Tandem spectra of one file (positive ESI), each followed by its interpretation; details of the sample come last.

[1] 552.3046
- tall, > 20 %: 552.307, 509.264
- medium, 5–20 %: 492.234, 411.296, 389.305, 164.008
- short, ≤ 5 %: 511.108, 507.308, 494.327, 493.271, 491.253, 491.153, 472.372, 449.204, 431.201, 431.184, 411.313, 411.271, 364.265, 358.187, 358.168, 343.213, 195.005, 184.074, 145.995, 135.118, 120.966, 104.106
Probably LPE 22:4, C27H48NO7P, as [M+Na]+. Eluted at 106 s.
Peak formulas, by exact mass: 552.307 = C27H48NNaO7P+ (precursor); 509.264 = C25H43NaO7P+; 364.265 = C25H34NO+; 164.008 = C2H8NNaO4P+

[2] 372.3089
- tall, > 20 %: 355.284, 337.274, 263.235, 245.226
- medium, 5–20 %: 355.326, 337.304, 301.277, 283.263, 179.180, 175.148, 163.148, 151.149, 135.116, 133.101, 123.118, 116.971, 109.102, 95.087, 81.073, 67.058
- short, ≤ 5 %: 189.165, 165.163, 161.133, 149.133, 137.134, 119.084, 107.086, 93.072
Composition C21H42NO4+; not identified further. Eluted at 134 s.
Peak formulas, by exact mass: 355.284 = C21H39O4+; 337.274 = C21H37O3+; 283.263 = C18H35O2+; 245.226 = C18H29+; 179.180 = C13H23+; 175.148 = C13H19+; 165.163 = C12H21+; 163.148 = C12H19+; 161.133 = C12H17+; 151.149 = C11H19+; 135.116 = C10H15+; 133.101 = C10H13+; 109.102 = C8H13+; 107.086 = C8H11+

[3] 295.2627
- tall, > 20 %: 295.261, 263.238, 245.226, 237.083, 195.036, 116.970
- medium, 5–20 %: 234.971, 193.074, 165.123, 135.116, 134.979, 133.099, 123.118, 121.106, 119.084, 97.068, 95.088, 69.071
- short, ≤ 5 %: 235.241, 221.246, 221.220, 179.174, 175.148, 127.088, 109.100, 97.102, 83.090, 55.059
Composition C19H35O2+; not identified further. Another ion of the same compound would help confirm this. Much of the strong signal is not assigned to this ion. Eluted at 247 s.

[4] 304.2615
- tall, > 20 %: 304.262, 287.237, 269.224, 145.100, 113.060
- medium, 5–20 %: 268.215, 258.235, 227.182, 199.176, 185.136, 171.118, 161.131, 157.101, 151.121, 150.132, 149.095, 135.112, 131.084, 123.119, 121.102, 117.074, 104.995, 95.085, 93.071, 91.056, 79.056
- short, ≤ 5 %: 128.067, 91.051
Losses from the precursor: H2O + NH3 to 269.224. Low-mass fragments fit 93.071 C7H9+. Formula: undetermined. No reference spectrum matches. Eluted at 126 s.

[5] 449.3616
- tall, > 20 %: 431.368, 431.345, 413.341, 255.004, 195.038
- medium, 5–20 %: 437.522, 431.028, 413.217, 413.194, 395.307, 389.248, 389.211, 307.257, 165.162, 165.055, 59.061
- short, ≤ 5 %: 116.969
Losses from the precursor: 2 H2O to 413.341. Low-mass fragments fit 59.061 C2H7N2+. Formula: undetermined. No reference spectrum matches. Eluted at 196 s.

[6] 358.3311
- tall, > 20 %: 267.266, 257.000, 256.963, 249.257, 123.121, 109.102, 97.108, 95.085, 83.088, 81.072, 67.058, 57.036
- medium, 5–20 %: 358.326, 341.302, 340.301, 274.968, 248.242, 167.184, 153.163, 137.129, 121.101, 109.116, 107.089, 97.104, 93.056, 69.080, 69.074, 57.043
Best ion formula, uncertain: C21H44NO3+. Much of the strong signal is not assigned to this ion. Eluted at 171 s.

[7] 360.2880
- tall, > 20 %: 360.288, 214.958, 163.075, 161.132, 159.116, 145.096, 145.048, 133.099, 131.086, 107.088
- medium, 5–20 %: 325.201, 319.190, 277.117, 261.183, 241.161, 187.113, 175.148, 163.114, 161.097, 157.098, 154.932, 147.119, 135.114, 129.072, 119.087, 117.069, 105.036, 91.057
Low-mass fragments fit 161.132 C12H17+, 159.116 C12H15+, 131.086 C10H11+, 119.087 C9H11+. Ranked ion formulas (unconfirmed): C23H38NO2+ (29% of fragment height). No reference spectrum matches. Eluted at 227 s.

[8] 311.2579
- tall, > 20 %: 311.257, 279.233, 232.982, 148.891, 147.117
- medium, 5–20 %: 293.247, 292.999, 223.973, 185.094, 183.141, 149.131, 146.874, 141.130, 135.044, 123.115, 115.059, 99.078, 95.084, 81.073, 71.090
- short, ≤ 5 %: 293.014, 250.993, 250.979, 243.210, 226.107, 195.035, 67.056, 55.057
Ion C19H35O3+, likely [M+H]+ of C19H34O3; structure open. Eluted at 128 s.

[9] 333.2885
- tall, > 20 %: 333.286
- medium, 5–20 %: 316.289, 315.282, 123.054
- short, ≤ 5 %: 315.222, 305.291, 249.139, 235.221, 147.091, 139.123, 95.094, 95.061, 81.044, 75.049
Low-mass fragments fit 139.123 C8H15N2+, 95.061 C5H7N2+, 81.044 C4H5N2+. Formula: undetermined. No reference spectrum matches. Eluted at 199 s.

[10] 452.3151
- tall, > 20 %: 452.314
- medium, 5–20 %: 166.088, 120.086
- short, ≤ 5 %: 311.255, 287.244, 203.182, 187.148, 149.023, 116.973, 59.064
Best ion formula, uncertain: C29H42NO3+. Eluted at 89 s.

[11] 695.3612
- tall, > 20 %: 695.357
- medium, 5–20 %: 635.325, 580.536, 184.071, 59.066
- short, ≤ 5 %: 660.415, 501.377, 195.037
Best ion formula, uncertain: C35H57N2O8P2+. Another ion of the same compound would help confirm this. Eluted at 184 s.

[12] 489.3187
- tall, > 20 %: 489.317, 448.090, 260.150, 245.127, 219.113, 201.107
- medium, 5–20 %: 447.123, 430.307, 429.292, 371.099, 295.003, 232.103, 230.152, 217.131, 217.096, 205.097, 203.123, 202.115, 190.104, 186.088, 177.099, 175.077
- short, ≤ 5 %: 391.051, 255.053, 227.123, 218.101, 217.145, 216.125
Best ion formula, uncertain: C24H50KO7+. Another ion of the same compound would help confirm this. Eluted at 112 s.

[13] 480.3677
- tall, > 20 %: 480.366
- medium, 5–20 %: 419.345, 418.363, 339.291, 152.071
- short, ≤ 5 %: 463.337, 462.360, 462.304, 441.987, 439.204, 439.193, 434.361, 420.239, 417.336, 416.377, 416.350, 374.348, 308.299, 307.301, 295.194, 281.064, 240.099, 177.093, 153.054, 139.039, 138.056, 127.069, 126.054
Losses from the precursor: H2O to 462.360, CH2O2 to 434.361. Low-mass fragments fit 152.071 C8H10NO2+, 138.056 C7H8NO2+. Formula: undetermined. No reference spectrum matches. Eluted at 136 s.

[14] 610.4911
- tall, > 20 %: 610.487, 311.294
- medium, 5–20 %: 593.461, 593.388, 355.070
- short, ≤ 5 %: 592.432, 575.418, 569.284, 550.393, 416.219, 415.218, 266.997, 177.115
Ranked ion formulas (unconfirmed): C32H68NO9+ (49% of fragment height). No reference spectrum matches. Eluted at 222 s.

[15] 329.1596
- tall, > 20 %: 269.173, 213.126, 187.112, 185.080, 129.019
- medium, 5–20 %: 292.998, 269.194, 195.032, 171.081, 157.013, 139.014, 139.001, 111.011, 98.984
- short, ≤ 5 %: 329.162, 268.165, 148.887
Low-mass fragments fit 139.014 C5H3N2O3+, 129.019 C5H5O4+. Formula: undetermined. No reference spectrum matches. Eluted at 88 s.

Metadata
Source given for the study: Homo sapiens/Rattus norvegicus
Method: QTOF positive mode
Data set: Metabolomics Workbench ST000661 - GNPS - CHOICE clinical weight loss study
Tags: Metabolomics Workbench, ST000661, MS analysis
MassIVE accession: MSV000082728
